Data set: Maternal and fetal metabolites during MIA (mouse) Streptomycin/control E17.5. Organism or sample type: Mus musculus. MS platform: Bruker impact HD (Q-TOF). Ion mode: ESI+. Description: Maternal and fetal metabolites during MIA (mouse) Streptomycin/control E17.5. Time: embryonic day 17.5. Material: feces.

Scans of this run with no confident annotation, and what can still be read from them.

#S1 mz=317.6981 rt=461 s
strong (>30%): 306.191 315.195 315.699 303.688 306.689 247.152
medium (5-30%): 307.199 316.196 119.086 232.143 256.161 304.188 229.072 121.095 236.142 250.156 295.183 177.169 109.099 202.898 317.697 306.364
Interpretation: Unknown.

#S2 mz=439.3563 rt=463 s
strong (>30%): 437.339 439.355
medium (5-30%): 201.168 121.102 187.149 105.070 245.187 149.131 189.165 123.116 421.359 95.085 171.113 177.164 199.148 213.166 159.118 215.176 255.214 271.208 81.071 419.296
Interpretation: Ion formula C30H47O2+; adduct and structure open.

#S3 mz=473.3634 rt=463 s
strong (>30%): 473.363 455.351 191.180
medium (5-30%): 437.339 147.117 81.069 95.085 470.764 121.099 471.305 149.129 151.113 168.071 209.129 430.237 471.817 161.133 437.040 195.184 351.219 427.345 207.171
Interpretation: Losses from the precursor: H2O to 455.351. Tentative composition C30H49O4+.
